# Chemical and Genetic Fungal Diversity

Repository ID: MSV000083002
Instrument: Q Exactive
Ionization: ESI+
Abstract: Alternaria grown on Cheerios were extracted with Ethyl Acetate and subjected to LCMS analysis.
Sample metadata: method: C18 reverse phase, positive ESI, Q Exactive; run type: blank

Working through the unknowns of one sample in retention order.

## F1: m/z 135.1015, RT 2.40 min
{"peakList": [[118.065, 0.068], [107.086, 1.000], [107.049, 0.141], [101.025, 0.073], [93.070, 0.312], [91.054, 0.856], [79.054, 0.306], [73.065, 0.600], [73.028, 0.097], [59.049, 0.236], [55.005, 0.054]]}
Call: Likely formula C6H14O3 ([M+H]+, ion C6H15O3+).

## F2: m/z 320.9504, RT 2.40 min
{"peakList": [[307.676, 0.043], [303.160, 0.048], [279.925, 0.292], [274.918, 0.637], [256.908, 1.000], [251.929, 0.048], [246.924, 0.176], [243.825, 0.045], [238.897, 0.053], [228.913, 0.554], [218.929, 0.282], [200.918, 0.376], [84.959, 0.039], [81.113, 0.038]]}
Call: Reads as inorganic or metal-containing ion.

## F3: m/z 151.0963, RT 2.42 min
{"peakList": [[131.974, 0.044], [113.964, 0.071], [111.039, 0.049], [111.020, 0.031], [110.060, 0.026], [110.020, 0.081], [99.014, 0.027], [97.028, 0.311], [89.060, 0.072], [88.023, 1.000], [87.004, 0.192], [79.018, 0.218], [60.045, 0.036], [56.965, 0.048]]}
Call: Tentative composition C6H15O4+. Some main peaks are unassigned, so the spectrum may be mixed.

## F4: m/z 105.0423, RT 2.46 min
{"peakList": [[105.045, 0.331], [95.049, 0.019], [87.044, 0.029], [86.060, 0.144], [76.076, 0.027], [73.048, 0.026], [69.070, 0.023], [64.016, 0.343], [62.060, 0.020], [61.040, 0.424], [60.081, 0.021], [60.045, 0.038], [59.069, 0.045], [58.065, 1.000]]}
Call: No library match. No formula scored well.

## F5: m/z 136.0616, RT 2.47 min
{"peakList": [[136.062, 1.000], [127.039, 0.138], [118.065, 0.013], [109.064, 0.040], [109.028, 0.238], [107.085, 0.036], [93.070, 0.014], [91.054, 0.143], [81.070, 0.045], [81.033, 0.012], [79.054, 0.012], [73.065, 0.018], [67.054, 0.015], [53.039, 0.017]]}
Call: Tentative composition C5H6N5+.

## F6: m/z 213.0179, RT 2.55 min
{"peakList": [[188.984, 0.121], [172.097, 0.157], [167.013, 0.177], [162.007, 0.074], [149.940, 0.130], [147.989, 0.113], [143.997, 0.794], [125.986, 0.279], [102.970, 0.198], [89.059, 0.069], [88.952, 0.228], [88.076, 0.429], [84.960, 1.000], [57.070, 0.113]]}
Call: Probably not a sample metabolite as such: calcium adduct ion, CaC6H9N2O4+.

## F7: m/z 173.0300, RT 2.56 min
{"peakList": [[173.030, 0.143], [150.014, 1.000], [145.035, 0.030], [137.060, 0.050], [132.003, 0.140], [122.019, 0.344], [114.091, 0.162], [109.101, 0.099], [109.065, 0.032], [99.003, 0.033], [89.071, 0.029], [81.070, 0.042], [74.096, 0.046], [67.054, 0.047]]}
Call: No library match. No formula scored well.

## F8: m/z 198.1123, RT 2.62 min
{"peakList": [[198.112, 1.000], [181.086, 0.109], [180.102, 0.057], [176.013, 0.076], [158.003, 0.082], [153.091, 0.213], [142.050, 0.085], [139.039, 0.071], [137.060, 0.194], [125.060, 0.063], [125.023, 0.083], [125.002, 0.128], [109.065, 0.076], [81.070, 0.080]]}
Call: Tentative composition C10H16NO3+.
Annotated peaks: 81.070 = C6H9+ (C4H7NO3 lost); 109.065 = C7H9O+ (C3H7NO2 lost); 125.023 = C6H5O3+ (C4H11N lost); 125.060 = C7H9O2+ (C3H7NO lost); 137.060 = C8H9O2+ (C2H7NO lost); 139.039 = C7H7O3+ (C3H9N lost); 142.050 = C6H8NO3+ (C4H8 lost); 153.091 = C9H13O2+ (CH3NO lost); 180.102 = C10H14NO2+ (H2O lost); 181.086 = C10H13O3+ (NH3 lost); 198.112 = C10H16NO3+ (precursor)

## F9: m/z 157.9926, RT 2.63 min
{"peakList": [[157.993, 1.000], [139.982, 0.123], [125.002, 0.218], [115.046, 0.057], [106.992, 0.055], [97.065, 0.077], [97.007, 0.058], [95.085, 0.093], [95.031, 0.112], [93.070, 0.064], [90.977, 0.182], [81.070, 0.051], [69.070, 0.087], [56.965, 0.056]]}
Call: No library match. No formula scored well. Precursor loses H2O to 139.982.

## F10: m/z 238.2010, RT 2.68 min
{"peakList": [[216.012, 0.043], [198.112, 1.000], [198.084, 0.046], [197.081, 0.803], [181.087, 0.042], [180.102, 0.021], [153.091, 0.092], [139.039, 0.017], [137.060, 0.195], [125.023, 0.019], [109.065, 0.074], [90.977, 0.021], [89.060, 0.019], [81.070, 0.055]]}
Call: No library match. No formula scored well.

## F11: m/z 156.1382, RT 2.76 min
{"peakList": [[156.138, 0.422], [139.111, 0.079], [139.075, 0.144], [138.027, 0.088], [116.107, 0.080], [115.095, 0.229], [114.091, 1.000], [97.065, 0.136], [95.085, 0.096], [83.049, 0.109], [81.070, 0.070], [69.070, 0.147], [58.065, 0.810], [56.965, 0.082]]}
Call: Likely formula C9H17NO ([M+H]+, ion C9H18NO+).
Annotated peaks: 58.065 = C3H8N+ (C6H10O lost); 69.070 = C5H9+ (C4H9NO lost); 81.070 = C6H9+ (C3H9NO lost); 83.049 = C5H7O+ (C4H11N lost); 95.085 = C7H11+ (C2H7NO lost); 97.065 = C6H9O+ (C3H9N lost); 114.091 = C6H12NO+ (C3H6 lost); 116.107 = C6H14NO+ (C3H4 lost); 139.111 = C9H15O+ (NH3 lost); 156.138 = C9H18NO+ (precursor)
Candidates for C9H17NO [M+H]+, with the chance of each: Triacetonamine, CC1(C)CC(=O)CC(C)(C)N1: 30%; 3-amino-3,5,5-trimethylcyclohexan-1-one, CC1(C)CC(=O)CC(C)(N)C1: 18%; not listed: 52%

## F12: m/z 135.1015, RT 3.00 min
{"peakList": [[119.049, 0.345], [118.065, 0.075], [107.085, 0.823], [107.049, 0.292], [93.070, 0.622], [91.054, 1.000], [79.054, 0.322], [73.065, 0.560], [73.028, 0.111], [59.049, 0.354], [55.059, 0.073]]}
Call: Likely formula C6H14O3 ([M+H]+, ion C6H15O3+).

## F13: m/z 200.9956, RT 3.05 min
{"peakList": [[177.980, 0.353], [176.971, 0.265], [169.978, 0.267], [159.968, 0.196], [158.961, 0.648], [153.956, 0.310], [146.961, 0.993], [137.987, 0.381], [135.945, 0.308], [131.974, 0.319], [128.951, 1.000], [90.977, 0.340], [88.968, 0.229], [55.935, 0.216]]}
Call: Reads as inorganic or metal-containing ion.

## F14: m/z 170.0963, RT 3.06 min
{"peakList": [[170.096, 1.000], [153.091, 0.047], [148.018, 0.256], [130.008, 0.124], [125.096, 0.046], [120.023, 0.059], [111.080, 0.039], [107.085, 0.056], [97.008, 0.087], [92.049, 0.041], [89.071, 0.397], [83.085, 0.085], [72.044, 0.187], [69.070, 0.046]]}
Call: Composition C12H12N+; not identified further.

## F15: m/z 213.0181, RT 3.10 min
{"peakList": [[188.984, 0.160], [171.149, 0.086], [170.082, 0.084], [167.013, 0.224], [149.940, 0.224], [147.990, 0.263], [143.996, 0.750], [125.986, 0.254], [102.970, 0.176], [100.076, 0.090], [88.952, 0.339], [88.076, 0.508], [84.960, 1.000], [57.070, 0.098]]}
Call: Probably not a sample metabolite as such: calcium adduct ion, CaC6H9N2O4+.

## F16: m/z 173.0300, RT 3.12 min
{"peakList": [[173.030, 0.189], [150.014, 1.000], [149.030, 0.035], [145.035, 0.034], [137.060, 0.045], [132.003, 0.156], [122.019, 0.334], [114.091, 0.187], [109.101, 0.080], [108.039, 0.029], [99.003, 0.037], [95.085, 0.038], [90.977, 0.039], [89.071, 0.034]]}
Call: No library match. No formula scored well.

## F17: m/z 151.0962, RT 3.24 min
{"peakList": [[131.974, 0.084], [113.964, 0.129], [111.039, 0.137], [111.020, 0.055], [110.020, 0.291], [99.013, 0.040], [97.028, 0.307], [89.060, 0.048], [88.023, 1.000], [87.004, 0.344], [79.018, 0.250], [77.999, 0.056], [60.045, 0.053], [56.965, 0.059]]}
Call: Tentative composition C6H15O4+. Some main peaks are unassigned, so the spectrum may be mixed.

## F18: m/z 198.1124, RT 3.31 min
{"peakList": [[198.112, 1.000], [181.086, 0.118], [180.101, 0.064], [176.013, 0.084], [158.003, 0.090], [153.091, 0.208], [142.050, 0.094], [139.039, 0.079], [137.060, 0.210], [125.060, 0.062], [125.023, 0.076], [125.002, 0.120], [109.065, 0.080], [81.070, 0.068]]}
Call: Tentative composition C10H16NO3+.
Annotated peaks: 81.070 = C6H9+ (C4H7NO3 lost); 109.065 = C7H9O+ (C3H7NO2 lost); 125.023 = C6H5O3+ (C4H11N lost); 125.060 = C7H9O2+ (C3H7NO lost); 137.060 = C8H9O2+ (C2H7NO lost); 139.039 = C7H7O3+ (C3H9N lost); 142.050 = C6H8NO3+ (C4H8 lost); 153.091 = C9H13O2+ (CH3NO lost); 180.101 = C10H14NO2+ (H2O lost); 181.086 = C10H13O3+ (NH3 lost); 198.112 = C10H16NO3+ (precursor)

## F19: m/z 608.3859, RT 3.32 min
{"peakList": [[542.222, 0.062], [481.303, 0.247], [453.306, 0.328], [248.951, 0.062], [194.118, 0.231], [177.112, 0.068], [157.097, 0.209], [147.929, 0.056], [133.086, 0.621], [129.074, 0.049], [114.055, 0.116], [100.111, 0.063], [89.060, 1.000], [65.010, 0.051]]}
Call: Tentative composition C26H58NO14+.
Annotated peaks: 89.060 = C4H9O2+; 133.086 = C6H13O3+; 177.112 = C8H17O4+; 194.118 = C11H16NO2+

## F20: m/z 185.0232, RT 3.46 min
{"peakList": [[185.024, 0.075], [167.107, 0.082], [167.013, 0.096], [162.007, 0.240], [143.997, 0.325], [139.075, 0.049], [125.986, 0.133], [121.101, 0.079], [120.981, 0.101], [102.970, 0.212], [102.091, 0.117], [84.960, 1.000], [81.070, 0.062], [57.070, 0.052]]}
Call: Probably not a sample metabolite as such: calcium adduct ion, CaC5H9N2O3+.

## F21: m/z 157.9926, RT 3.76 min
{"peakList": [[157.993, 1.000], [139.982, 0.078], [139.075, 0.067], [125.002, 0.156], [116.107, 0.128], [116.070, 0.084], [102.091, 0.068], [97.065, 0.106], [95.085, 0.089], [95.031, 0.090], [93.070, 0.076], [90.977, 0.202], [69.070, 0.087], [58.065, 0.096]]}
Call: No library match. No formula scored well. Precursor loses H2O to 139.982.

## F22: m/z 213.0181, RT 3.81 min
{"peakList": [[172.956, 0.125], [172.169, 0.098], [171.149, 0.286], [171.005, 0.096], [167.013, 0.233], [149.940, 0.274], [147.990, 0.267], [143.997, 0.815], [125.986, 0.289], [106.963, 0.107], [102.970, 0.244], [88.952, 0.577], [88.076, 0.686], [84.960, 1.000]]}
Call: Probably not a sample metabolite as such: calcium adduct ion, CaC6H9N2O4+.

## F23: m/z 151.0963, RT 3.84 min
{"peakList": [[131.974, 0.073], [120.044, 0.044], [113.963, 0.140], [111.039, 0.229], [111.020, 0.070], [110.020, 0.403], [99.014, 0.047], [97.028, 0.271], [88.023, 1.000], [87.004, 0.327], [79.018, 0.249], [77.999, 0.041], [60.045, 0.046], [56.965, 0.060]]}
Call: Tentative composition C6H15O4+. Some main peaks are unassigned, so the spectrum may be mixed.

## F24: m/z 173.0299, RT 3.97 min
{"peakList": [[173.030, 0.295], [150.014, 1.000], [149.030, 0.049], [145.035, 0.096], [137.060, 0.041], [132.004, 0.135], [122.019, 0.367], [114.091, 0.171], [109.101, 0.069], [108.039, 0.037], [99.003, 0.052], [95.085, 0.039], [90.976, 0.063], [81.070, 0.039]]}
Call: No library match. No formula scored well.

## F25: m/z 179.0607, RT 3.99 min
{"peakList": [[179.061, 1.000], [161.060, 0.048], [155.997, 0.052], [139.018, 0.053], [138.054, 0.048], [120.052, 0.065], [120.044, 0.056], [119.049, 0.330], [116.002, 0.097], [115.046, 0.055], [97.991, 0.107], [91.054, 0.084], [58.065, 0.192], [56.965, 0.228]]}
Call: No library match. No formula scored well. Fragments with one fitting formula: 91.054 C7H7+, 58.065 C3H8N+. Often a marker: 91.054 (benzyl or tropylium); isomers are possible.

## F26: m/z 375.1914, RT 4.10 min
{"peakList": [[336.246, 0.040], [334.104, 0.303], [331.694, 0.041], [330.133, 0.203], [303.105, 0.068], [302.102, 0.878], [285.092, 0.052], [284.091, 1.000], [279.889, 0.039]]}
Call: Tentative composition C20H27N2O5+. Some main peaks are unassigned, so the spectrum may be mixed.

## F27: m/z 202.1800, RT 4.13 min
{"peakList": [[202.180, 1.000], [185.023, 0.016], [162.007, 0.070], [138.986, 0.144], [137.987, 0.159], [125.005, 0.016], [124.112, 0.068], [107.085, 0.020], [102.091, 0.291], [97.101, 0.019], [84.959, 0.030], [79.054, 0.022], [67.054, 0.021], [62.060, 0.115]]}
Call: [M+H]+ of C11H23NO2; best candidate, uncertain: 4-Hydroxy-1-(2-hydroxyethyl)-2,2,6,6-tetramethylpiperidine, CC1(C)CC(O)CC(C)(C)N1CCO.
Annotated peaks: 62.060 = C2H8NO+ (C9H16O lost); 67.054 = C5H7+ (C6H17NO2 lost); 79.054 = C6H7+ (C5H17NO2 lost); 97.101 = C7H13+ (C4H11NO2 lost); 102.091 = C5H12NO+ (C6H12O lost); 107.085 = C8H11+ (C3H13NO2 lost); 124.112 = C8H14N+ (C3H10O2 lost); 202.180 = C11H24NO2+ (precursor)
Candidates for C11H23NO2 [M+H]+, with the chance of each: 4-Hydroxy-1-(2-hydroxyethyl)-2,2,6,6-tetramethylpiperidine, CC1(C)CC(O)CC(C)(C)N1CCO: 51%; 1-hydroxy-2,2,6-trimethyl-6-propylpiperidin-4-ol, CCCC1(C)CC(O)CC(C)(C)N1O: 6%; 1-(2-hydroxyethyl)-2,2,5,5-tetramethylpiperidin-4-ol, CC1(C)CN(CCO)C(C)(C)CC1O: 6%; 1-(methoxymethyl)-2,2,6,6-tetramethylpiperidin-4-ol, COCN1C(C)(C)CC(O)CC1(C)C: 3%; not listed: 34%

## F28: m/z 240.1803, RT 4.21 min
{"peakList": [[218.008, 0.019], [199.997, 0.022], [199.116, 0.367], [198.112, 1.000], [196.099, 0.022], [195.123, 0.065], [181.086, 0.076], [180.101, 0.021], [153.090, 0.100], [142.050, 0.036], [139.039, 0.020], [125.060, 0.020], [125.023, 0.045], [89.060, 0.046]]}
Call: Tentative composition C10H26NO5+. The call may need more than this one scan. Some main peaks are unassigned, so the spectrum may be mixed.

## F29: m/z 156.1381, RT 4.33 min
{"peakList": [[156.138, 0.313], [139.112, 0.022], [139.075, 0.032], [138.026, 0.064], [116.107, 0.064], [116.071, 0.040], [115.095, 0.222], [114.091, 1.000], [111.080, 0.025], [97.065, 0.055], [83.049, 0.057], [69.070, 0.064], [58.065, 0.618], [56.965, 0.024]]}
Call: Likely formula C9H17NO ([M+H]+, ion C9H18NO+).
Annotated peaks: 58.065 = C3H8N+ (C6H10O lost); 69.070 = C5H9+ (C4H9NO lost); 83.049 = C5H7O+ (C4H11N lost); 97.065 = C6H9O+ (C3H9N lost); 114.091 = C6H12NO+ (C3H6 lost); 116.107 = C6H14NO+ (C3H4 lost); 156.138 = C9H18NO+ (precursor)
Candidates for C9H17NO [M+H]+, with the chance of each: Triacetonamine, CC1(C)CC(=O)CC(C)(C)N1: 30%; 3-amino-3,5,5-trimethylcyclohexan-1-one, CC1(C)CC(=O)CC(C)(N)C1: 18%; not listed: 52%
